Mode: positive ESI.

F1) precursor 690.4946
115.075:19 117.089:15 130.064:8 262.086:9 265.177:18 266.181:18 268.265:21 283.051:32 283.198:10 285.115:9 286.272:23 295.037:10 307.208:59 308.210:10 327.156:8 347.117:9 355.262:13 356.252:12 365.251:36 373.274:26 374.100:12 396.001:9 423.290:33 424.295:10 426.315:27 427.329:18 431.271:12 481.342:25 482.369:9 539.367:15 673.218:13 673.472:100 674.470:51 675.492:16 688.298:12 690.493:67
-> Tentative formulas, best first: C37H74NO6P2+ 0.08. Retention time: 16.8 min.

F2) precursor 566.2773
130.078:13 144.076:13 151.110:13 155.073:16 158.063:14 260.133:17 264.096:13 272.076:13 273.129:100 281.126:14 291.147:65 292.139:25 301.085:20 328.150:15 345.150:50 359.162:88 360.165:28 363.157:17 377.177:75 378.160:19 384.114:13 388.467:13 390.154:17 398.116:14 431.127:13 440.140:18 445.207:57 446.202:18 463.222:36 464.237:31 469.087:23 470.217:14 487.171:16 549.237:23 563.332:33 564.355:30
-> Tentative formulas, best first: C32H40NO8+ 0.12. Retention time: 16.4 min.

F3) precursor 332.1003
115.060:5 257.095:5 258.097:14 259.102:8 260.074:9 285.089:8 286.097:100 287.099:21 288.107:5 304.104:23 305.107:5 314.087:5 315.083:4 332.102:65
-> Precursor loses CO to 304.104, C2H2O3 to 258.097. Retention time: 16.7 min.

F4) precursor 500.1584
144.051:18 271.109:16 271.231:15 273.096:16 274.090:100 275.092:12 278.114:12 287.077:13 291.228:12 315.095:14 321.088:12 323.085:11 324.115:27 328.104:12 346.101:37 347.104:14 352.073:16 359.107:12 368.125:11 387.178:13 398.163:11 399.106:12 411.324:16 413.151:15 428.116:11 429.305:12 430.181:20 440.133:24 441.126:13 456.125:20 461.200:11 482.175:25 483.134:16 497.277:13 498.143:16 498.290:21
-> Precursor loses C2H4O2 to 440.133. Retention time: 15.3 min.

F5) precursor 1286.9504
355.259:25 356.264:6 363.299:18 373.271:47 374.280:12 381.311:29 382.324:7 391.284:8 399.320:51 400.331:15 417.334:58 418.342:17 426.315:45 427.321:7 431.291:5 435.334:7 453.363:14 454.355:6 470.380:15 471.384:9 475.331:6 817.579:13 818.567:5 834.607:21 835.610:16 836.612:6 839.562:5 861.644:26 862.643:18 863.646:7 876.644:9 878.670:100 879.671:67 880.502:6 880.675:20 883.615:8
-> Tentative composition C75H133NO13P+. Retention time: 16.7 min.
Peak assignments: 471.384 C31H51O3+; 417.334 C27H45O3+; 391.284 C24H39O4+; 373.271 C24H37O3+

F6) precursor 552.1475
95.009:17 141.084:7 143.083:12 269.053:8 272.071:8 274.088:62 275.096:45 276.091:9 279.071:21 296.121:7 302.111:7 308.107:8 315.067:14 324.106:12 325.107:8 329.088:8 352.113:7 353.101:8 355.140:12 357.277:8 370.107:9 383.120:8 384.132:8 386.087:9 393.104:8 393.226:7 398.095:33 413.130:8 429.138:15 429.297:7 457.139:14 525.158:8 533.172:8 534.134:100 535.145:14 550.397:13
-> Precursor loses H2O to 534.134. Tentative formulas, best first: C26H27NNaO11+ 0.70. If right, neutral C26H27NO11, [M+Na]+. Under C26H27NNaO11+: fragment formulas: 534.134 C26H25NNaO10+, 308.107 C13H19NNaO6+, 279.071 C10H15O9+, 275.096 C8H19O10+, 269.053 C17H10NaO2+, 95.009 C3H4NaO2+. Retention time: 16.5 min.

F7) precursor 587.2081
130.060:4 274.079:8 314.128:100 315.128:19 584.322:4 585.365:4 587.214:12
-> Tentative formulas, best first: C25H35N2O14+ 0.10. Retention time: 15.5 min.

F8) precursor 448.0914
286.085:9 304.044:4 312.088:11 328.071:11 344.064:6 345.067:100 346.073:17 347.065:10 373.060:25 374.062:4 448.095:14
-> Precursor loses C2H5NO2 to 373.060. Tentative formulas, best first: C17H22NO11S+ 0.12. Retention time: 16.4 min.

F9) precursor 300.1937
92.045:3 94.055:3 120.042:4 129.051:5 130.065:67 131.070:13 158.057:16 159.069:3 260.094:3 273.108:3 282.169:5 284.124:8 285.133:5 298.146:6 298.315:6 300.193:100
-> Tentative formulas, best first: C12H31NO5P+ 0.21. Retention time: 15.6 min.

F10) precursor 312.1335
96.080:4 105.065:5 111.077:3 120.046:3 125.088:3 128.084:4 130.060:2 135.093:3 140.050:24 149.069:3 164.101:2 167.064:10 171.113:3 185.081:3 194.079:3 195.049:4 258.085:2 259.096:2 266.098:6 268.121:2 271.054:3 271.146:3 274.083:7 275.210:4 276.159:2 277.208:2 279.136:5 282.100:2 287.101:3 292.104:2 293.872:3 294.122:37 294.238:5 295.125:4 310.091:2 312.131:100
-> Precursor loses H2O to 294.122. Tentative formulas, best first: C10H23N3O6P+ 0.10. Retention time: 15.7 min.

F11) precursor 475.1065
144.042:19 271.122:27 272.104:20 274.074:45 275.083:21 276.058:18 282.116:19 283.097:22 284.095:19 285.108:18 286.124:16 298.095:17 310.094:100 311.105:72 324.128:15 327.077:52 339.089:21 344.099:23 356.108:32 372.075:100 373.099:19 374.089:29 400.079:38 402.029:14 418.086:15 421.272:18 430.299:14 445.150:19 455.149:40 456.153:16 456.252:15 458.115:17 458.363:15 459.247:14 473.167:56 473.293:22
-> Tentative formulas, best first: C23H25O7P2+ 0.16. Retention time: 16.3 min.

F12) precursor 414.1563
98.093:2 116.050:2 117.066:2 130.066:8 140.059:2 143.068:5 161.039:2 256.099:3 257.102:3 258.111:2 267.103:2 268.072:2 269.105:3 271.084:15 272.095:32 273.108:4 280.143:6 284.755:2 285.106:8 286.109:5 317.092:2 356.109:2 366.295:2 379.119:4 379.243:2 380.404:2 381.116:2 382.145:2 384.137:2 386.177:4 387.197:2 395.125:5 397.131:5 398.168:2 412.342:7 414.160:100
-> Precursor loses NH3 to 397.131, H2O + NH3 to 379.119. Tentative formulas, best first: C22H25ClN3O3+ 0.11. Retention time: 16.4 min.

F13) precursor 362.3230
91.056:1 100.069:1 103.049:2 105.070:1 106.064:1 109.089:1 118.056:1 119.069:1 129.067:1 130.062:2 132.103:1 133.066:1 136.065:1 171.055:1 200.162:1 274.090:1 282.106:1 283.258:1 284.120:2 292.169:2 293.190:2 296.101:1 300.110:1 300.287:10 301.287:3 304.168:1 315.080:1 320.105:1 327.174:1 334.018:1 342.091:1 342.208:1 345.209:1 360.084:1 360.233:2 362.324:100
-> Low-mass fragments fit 119.069 C5H11O3+, 105.070 C8H9+. Retention time: 15.4 min.

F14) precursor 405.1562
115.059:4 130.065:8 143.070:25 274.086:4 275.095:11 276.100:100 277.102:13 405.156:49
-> Tentative formulas, best first: C20H23F2N4OS+ 0.88. If right, neutral C20H22F2N4OS, [M+H]+. Under C20H23F2N4OS+: fragment formulas: 143.070 C5H8FN4+, 115.059 C6H11S+. Retention time: 15.8 min.

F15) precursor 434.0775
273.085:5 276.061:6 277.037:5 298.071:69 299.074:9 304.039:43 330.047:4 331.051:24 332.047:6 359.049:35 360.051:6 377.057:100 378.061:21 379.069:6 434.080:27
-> Unknown. Retention time: 15.4 min.

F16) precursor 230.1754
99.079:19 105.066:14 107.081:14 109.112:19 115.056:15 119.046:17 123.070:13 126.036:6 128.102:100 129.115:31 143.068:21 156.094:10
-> Tentative composition C12H24NO3+. Much of the strong signal is not assigned to this ion. Retention time: 16.6 min.

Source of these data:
Organism: Bacteria (unidentified marine isolate)
MS platform: micrOTOF-Q II
Preparation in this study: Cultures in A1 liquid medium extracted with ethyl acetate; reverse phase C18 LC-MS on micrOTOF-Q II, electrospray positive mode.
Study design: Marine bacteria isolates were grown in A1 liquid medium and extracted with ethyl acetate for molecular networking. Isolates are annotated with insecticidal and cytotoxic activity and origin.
This injection: insecticidal activity class: C; method: C18 reverse phase, ESI positive, micrOTOF-Q II; extract: ethyl acetate; medium: A1 liquid medium; material: bacterial culture extract
Project: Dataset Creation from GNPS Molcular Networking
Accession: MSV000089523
